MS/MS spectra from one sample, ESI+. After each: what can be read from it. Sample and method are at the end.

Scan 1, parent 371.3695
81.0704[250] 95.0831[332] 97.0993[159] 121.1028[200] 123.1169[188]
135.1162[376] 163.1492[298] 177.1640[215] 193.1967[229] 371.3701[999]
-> By mass alone: 135.1162 C10H15+, 123.1169 C9H15+, 97.0993 C7H13+, 81.0704 C6H9+. No confident formula. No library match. Observed at 571 s.

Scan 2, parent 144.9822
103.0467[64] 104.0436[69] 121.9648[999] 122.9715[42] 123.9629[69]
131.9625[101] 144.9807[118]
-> Ion formula probably C2H7ClO3P+. A better scan would help confirm this. Much of the strong signal is not assigned to this ion. Observed at 532 s.

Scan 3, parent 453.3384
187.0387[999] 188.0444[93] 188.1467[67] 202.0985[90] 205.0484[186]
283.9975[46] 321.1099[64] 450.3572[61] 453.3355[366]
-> Ion formula probably C30H45O3+. A better scan would help confirm this. Observed at 531 s.
Annotated peaks: 187.0387 C11H7O3+ | 453.3355 C30H45O3+ precursor

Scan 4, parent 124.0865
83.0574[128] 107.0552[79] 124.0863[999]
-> Ion formula C6H10N3+; adduct and structure open. A better scan would help confirm this. Observed at 585 s.

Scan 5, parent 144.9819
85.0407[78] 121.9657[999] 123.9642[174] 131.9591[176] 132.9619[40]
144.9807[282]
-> Reads as inorganic or metal-containing ion. Observed at 530 s.

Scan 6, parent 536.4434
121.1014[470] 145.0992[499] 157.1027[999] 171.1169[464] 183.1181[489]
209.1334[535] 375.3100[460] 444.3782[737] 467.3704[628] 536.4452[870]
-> Ion formula C31H63KNO3+; adduct and structure open. Another ion of the same compound would help confirm this. Observed at 521 s.

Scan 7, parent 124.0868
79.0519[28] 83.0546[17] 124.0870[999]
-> Ion formula C6H10N3+; adduct and structure open. A better scan would help confirm this. Observed at 560 s.

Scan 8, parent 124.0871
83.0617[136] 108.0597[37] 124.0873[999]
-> Ion formula C6H10N3+; adduct and structure open. A better scan would help confirm this. Observed at 528 s.

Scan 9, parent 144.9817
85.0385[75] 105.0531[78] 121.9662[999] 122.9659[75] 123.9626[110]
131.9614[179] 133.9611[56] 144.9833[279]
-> Reads as inorganic or metal-containing ion. Observed at 529 s.

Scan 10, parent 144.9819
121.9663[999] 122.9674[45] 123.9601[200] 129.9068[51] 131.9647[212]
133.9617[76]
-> Reads as inorganic or metal-containing ion. Observed at 562 s.

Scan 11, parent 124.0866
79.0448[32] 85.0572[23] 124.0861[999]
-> Ion formula C6H10N3+; adduct and structure open. A better scan would help confirm this. Observed at 524 s.

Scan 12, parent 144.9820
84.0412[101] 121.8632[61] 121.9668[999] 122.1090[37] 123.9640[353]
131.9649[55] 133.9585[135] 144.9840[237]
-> Reads as inorganic or metal-containing ion. Observed at 535 s.

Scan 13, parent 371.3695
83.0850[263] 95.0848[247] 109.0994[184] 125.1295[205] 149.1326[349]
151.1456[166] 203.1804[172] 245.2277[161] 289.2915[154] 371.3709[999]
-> By mass alone: 149.1326 C11H17+, 83.0850 C6H11+. Candidate ion formulas, none certain: C27H47+ 0.14. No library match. Observed at 571 s.

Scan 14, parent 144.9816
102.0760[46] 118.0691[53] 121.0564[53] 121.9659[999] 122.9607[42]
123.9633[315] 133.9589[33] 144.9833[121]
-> Reads as inorganic or metal-containing ion. Observed at 547 s.

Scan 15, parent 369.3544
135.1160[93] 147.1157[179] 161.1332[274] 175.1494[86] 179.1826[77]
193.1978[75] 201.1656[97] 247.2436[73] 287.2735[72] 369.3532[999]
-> Ion formula C27H45+; adduct and structure open. A better scan would help confirm this. Observed at 556 s.

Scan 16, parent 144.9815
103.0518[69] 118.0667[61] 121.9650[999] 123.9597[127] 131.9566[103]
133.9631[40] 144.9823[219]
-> Reads as inorganic or metal-containing ion. Observed at 525 s.

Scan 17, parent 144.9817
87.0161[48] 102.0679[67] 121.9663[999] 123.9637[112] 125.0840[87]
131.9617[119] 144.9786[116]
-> Reads as inorganic or metal-containing ion. Observed at 534 s.

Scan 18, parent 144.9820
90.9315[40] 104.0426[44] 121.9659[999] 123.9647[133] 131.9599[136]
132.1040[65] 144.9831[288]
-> Reads as inorganic or metal-containing ion. Observed at 563 s.

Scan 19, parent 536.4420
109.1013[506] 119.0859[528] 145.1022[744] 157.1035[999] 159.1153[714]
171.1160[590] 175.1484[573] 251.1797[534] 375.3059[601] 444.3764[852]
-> By mass alone: 171.1160 C13H15+, 109.1013 C8H13+. No confident formula. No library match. Observed at 522 s.

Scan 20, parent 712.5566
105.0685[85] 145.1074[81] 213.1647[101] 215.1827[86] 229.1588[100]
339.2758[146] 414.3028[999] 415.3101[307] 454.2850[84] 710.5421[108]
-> Ion formula C44H74NO6+; adduct and structure open. A better scan would help confirm this. Observed at 528 s.

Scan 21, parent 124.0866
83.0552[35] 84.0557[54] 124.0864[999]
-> Ion C6H10N3+, likely [M+H]+ of C6H9N3; structure open. A better scan would help confirm this. Observed at 567 s.
Annotated peaks: 84.0557 C3H6N3+ (loss of C3H4) | 124.0864 C6H10N3+ precursor
Structure candidates for C6H9N3 [M+H]+, most likely first: 2-amino-4,6-dimethylpyrimidine, Cc1cc(C)nc(N)n1 (0.38) | 2,5-dimethylpyrimidin-4-amine, Cc1ncc(C)c(N)n1 (0.03) | 2,4,6-trimethyl-1,3,5-triazine, Cc1nc(C)nc(C)n1 (0.03) | none of these (0.56)

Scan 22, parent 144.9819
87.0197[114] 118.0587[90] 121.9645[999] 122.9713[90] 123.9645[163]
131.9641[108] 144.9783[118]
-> Reads as inorganic or metal-containing ion. Observed at 527 s.

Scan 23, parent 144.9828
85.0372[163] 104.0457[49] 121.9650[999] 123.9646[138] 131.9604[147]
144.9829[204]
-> Ion formula probably C5H2N2NaS+. A better scan would help confirm this. Much of the strong signal is not assigned to this ion. Observed at 530 s.

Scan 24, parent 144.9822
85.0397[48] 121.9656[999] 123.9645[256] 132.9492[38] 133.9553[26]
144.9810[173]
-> Ion formula probably C5H2N2NaS+. Much of the strong signal is not assigned to this ion. Observed at 593 s.

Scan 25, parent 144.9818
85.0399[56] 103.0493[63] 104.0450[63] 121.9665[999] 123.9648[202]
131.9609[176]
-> Reads as inorganic or metal-containing ion. Observed at 529 s.

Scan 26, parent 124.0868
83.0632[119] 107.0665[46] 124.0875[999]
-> Ion formula C6H10N3+; adduct and structure open. A better scan would help confirm this. Observed at 555 s.

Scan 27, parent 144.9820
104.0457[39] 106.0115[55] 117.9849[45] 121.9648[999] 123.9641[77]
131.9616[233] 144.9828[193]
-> Reads as inorganic or metal-containing ion. Observed at 526 s.

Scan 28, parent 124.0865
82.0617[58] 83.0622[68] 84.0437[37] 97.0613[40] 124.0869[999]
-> Ion formula probably C6H10N3+. Observed at 529 s.

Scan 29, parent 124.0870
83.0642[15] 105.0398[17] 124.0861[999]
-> Ion formula C6H10N3+; adduct and structure open. A better scan would help confirm this. Observed at 554 s.

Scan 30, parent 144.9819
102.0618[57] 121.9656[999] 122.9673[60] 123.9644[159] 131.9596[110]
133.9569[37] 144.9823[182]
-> Reads as inorganic or metal-containing ion. Observed at 524 s.

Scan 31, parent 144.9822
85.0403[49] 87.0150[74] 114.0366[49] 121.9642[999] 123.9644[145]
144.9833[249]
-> Ion formula probably C5H2N2NaS+. Much of the strong signal is not assigned to this ion. Observed at 524 s.

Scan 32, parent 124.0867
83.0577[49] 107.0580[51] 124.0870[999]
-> Ion formula C6H10N3+; adduct and structure open. A better scan would help confirm this. Observed at 584 s.

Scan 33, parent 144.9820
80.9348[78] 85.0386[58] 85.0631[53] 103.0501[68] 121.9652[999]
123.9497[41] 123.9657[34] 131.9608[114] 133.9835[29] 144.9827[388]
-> Reads as inorganic or metal-containing ion. Observed at 528 s.

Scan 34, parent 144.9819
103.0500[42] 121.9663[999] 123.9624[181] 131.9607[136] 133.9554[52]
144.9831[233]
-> Reads as inorganic or metal-containing ion. Observed at 543 s.

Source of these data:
Organism: Homo sapiens
Instrument: maXis
This injection: method: reverse phase C18, ESI positive, maXis II; extract: methanol-water (1:1); material: feces; clinical group: healthy
Study: twin study
Keywords: fecal, NAFLD, twins
Repository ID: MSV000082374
